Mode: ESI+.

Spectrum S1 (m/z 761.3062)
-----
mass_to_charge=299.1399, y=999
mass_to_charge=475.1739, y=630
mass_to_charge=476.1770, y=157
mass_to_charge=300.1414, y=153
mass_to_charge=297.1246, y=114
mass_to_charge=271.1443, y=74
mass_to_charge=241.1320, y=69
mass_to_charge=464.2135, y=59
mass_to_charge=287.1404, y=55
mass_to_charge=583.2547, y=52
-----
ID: Tentatively Bilirubin glucuronide, C=CC1=C(C)C(=Cc2[nH]c(Cc3[nH]c(C=C4NC(=O)C(C)=C4C=C)c(C)c3CCC(=O)O)c(CCC(=O)OC3OC(C(=O)O)C(O)C(O)C3O)c2C)NC1=O or a related isomer (C39H44N4O12, [M+H]+). Likely class: Tetrapyrroles and derivatives. Confidence 0.52. Retention 4.9 min.
Ranked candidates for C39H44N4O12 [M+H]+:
Bilirubin glucuronide, C=CC1=C(C)C(=Cc2[nH]c(Cc3[nH]c(C=C4NC(=O)C(C)=C4C=C)c(C)c3CCC(=O)O)c(CCC(=O)OC3OC(C(=O)O)C(O)C(O)C3O)c2C)NC1=O 23%
mono(glucosyluronic acid)bilirubin, C=CC1=C(C)C(=Cc2[nH]c(Cc3[nH]c(C=C4NC(=O)C(C)=C4C=C)c(C)c3CCC(=O)OC3OC(C(=O)O)C(O)C(O)C3O)c(CCC(=O)O)c2C)NC1=O 21%
C=CC1=C(C)C(=Cc2[nH]c(Cc3[nH]c(C=C4NC(=O)C(C)=C4C=C)c(C)c3CCC(=O)O)c(CCC(=O)OC3C(O)C(O)OC(C(=O)O)C3O)c2C)NC1=O 3%
C=CC1=C(C)C(=Cc2[nH]c(Cc3[nH]c(C=C4NC(=O)C(C)=C4C=C)c(C)c3CCC(=O)O)c(CCC(=O)OC3C(O)OC(C(=O)O)C(O)C3O)c2C)NC1=O 3%
none of these 50%
Peaks:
m/z 241.1320 C15H17N2O+
m/z 297.1246 C20H15N3+•
m/z 299.1399 C20H17N3+•

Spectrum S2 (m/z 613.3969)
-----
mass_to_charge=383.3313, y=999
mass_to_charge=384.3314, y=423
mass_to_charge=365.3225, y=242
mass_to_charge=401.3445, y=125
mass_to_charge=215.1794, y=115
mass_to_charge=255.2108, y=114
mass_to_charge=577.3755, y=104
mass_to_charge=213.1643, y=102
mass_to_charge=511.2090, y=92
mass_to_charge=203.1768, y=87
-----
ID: The ion is C33H57O10+. This scan alone may not settle the call. Retention 4.8 min.

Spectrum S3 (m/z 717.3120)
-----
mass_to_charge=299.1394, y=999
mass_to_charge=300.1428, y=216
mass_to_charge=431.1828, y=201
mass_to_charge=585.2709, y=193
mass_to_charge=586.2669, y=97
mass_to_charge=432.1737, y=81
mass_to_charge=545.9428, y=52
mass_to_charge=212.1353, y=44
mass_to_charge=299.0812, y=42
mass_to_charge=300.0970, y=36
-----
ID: Best ion formula, uncertain: C38H45N4O10+. This scan alone may not settle the call. Confidence 0.70. Retention 5.0 min.
Ranked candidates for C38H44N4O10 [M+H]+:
C=CC1=C(C)C(=Cc2[nH]c(Cc3[nH]c(C=C4NC(=O)C(C)=C4C=C)c(C)c3CCC(=O)O)c(CCC(=O)OC3OCC(O)C(O)C3O)c2C)NC1=O 25%
none of these 75%
Peaks:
m/z 299.1394 C20H17N3+•
m/z 431.1828 C27H27O5+
m/z 432.1737 C21H26N3O7+
m/z 586.2669 C37H36N3O4+

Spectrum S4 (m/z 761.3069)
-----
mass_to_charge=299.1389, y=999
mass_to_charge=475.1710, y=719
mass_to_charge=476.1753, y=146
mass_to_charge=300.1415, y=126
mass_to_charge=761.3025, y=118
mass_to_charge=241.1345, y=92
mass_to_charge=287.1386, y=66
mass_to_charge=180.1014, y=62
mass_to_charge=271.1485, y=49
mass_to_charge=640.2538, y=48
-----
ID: Best ion formula, uncertain: C39H45N4O12+. Confidence 0.69. Retention 4.9 min.
Ranked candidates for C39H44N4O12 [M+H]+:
Bilirubin glucuronide, C=CC1=C(C)C(=Cc2[nH]c(Cc3[nH]c(C=C4NC(=O)C(C)=C4C=C)c(C)c3CCC(=O)O)c(CCC(=O)OC3OC(C(=O)O)C(O)C(O)C3O)c2C)NC1=O 30%
mono(glucosyluronic acid)bilirubin, C=CC1=C(C)C(=Cc2[nH]c(Cc3[nH]c(C=C4NC(=O)C(C)=C4C=C)c(C)c3CCC(=O)OC3OC(C(=O)O)C(O)C(O)C3O)c(CCC(=O)O)c2C)NC1=O 12%
C=CC1=C(C)C(=Cc2[nH]c(Cc3[nH]c(C=C4NC(=O)C(C)=C4C=C)c(C)c3CCC(=O)O)c(CCC(=O)OC3C(O)OC(C(=O)O)C(O)C3O)c2C)NC1=O 8%
none of these 50%
Peaks:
m/z 180.1014 C10H14NO2+
m/z 271.1485 C9H23N2O7+
m/z 287.1386 C16H19N2O3+
m/z 299.1389 C17H19N2O3+
m/z 475.1710 C23H27N2O9+
m/z 640.2538 C37H38NO9+
m/z 761.3025 precursor

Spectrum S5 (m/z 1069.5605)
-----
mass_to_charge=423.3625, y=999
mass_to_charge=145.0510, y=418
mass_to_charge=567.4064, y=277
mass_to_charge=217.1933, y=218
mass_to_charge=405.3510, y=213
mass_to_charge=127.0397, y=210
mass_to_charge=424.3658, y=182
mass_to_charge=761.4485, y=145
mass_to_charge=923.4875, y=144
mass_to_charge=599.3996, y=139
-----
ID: The ion is C54H85O21+. Retention 4.9 min.

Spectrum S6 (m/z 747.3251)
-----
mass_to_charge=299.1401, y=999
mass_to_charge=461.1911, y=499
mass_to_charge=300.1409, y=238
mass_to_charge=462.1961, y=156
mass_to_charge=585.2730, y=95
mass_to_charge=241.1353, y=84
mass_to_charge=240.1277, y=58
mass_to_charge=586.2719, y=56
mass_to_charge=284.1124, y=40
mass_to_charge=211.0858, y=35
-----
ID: Tentatively C=CC1=C(C)C(=Cc2[nH]c(Cc3[nH]c(C=C4NC(=O)C(C)=C4C=C)c(C)c3CCC(=O)OCC3OC(O)C(O)C(O)C3O)c(CCC(=O)O)c2C)NC1=O or a related isomer (C39H46N4O11, [M+H]+). Confidence 0.52. Retention 4.8 min.
Ranked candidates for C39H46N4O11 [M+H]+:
C=CC1=C(C)C(=Cc2[nH]c(Cc3[nH]c(C=C4NC(=O)C(C)=C4C=C)c(C)c3CCC(=O)OCC3OC(O)C(O)C(O)C3O)c(CCC(=O)O)c2C)NC1=O 8%
C=CC1=C(C)C(=Cc2[nH]c(Cc3[nH]c(C=C4NC(=O)C(C)=C4C=C)c(C)c3CCC(=O)O)c(CCC(=O)OC3OC(CO)C(O)C(O)C3O)c2C)NC1=O 8%
C=CC1=C(C)C(=Cc2[nH]c(Cc3[nH]c(C=C4NC(=O)C(C)=C4C=C)c(C)c3CCC(=O)O)c(CCC(=O)OC3C(O)OC(CO)C(O)C3O)c2C)NC1=O (in silico) 3%
none of these 81%
Peaks:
m/z 299.1401 C20H17N3+•
m/z 461.1911 C23H29N2O8+
m/z 586.2719 C30H40N3O9+

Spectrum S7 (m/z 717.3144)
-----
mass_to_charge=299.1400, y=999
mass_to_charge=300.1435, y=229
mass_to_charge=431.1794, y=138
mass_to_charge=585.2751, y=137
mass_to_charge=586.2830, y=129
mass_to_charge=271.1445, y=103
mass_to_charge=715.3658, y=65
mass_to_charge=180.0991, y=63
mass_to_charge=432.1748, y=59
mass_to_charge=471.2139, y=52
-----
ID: Best ion formula, uncertain: C38H45N4O10+. This scan alone may not settle the call. Confidence 0.72. Retention 5.0 min.
Ranked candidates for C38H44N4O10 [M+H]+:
C=CC1=C(C)C(=Cc2[nH]c(Cc3[nH]c(C=C4NC(=O)C(C)=C4C=C)c(C)c3CCC(=O)O)c(CCC(=O)OC3OCC(O)C(O)C3O)c2C)NC1=O 25%
none of these 75%
Peaks:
m/z 299.1400 C20H17N3+•
m/z 431.1794 C22H27N2O7+
m/z 432.1748 C21H26N3O7+
m/z 471.2139 C30H31O5+

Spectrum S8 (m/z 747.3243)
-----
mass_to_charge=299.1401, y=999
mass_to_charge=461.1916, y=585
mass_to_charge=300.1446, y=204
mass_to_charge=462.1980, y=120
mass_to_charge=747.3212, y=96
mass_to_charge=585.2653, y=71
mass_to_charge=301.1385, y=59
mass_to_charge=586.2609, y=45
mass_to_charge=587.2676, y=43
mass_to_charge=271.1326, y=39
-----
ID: Ion C39H47N4O11+, likely [M+H]+ of C39H46N4O11; structure open. Likely class: Tetrapyrroles and derivatives. Confidence 0.74. Retention 4.8 min.
Ranked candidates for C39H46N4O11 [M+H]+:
C=CC1=C(C)C(=Cc2[nH]c(Cc3[nH]c(C=C4NC(=O)C(C)=C4C=C)c(C)c3CCC(=O)OCC3OC(O)C(O)C(O)C3O)c(CCC(=O)O)c2C)NC1=O 39%
C=CC1=C(C)C(=Cc2[nH]c(Cc3[nH]c(C=C4NC(=O)C(C)=C4C=C)c(C)c3CCC(=O)O)c(CCC(=O)OC3OC(CO)C(O)C(O)C3O)c2C)NC1=O 7%
none of these 54%
Peaks:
m/z 299.1401 C20H17N3+•
m/z 301.1385 C13H21N2O6+
m/z 461.1916 C23H29N2O8+
m/z 462.1980 C23H30N2O8+•
m/z 587.2676 C29H39N4O9+
m/z 747.3212 precursor

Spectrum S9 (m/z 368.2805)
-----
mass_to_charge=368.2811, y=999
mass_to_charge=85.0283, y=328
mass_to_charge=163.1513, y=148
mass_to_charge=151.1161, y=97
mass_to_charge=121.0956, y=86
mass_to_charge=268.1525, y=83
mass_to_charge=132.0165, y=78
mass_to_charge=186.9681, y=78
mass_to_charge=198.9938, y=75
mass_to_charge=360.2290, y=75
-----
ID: Small ions: 85.0283 C4H5O2+. Retention 4.9 min.

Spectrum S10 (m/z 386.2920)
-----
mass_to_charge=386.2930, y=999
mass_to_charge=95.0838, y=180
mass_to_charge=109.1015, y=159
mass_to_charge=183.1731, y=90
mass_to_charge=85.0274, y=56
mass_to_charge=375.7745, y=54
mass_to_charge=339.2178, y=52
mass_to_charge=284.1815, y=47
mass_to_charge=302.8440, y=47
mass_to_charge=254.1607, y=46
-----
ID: Small ions: 85.0274 C4H5O2+. Retention 4.7 min.

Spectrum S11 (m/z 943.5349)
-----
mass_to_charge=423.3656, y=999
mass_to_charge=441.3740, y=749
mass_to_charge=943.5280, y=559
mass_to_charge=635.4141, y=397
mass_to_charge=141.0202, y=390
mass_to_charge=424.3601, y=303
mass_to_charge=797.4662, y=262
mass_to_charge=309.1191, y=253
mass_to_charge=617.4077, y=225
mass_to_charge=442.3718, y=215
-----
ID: Best ion formula, uncertain: C45H81O20+. What was isolated is the M+2 isotope of that ion. Retention 4.7 min.

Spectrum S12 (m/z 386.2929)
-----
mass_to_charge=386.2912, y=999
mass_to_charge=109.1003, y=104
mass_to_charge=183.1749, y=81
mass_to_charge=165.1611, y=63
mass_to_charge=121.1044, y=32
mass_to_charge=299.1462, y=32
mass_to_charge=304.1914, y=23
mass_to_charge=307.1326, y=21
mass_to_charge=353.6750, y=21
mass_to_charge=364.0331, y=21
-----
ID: Small ions: 109.1003 C8H13+. Retention 4.8 min.

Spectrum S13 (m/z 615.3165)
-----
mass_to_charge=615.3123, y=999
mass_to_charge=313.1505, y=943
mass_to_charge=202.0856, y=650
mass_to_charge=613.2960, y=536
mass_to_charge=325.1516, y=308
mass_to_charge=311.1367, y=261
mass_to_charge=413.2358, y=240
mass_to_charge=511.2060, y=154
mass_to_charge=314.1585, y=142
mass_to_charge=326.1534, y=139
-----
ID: Ion C33H44N4NaO6+, likely [M+Na]+ of C33H44N4O6; structure open. Likely class: Tetrapyrroles and derivatives. Confidence 0.87. Retention 4.7 min.
Ranked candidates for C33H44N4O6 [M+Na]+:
CCC1=C(C)C(Cc2[nH]c(Cc3[nH]c(CC4NC(=O)C(CC)=C4C)c(C)c3CCC(=O)O)c(CCC(=O)O)c2C)NC1=O 27%
Urobilinogen, CCC1=C(C)C(Cc2[nH]c(Cc3[nH]c(CC4NC(=O)C(C)=C4CC)c(C)c3CCC(=O)O)c(CCC(=O)O)c2C)NC1=O 26%
none of these 47%
Peaks:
m/z 202.0856 C12H12NO2+
m/z 314.1585 C15H24NO6+
m/z 325.1516 C17H22N2NaO3+
m/z 413.2358 C17H34N4NaO6+
m/z 511.2060 C30H32NaO6+
m/z 615.3123 precursor

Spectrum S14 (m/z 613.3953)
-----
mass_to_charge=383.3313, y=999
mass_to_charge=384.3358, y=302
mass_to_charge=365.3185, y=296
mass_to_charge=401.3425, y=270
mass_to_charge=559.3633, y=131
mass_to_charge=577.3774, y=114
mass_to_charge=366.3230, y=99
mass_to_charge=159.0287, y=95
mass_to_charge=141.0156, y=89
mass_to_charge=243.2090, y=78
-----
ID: Best ion formula, uncertain: C33H57O10+. This scan alone may not settle the call. Retention 4.8 min.

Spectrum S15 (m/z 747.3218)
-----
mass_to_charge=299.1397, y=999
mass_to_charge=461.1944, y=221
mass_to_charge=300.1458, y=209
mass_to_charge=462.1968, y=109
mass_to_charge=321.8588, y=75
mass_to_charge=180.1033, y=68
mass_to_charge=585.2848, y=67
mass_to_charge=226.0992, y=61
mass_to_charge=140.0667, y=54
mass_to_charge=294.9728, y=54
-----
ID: Best ion formula, uncertain: C39H47N4O11+. This scan alone may not settle the call. Confidence 0.71. Retention 4.8 min.
Ranked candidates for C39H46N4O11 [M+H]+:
C=CC1=C(C)C(=Cc2[nH]c(Cc3[nH]c(C=C4NC(=O)C(C)=C4C=C)c(C)c3CCC(=O)OCC3OC(O)C(O)C(O)C3O)c(CCC(=O)O)c2C)NC1=O 25%
C=CC1=C(C)C(=Cc2[nH]c(Cc3[nH]c(C=C4NC(=O)C(C)=C4C=C)c(C)c3CCC(=O)O)c(CCC(=O)OC3OC(CO)C(O)C(O)C3O)c2C)NC1=O 13%
none of these 62%
Peaks:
m/z 299.1397 C20H17N3+•

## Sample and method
Source: Homo sapiens
Acquired on: impact
Sample: time: day 6; extract: ethanol-water (9:1); clinical group: healthy; method: C18 reverse phase, ESI positive, Maxis Impact HD; material: feces
Study: Malawi Legume Study
MassIVE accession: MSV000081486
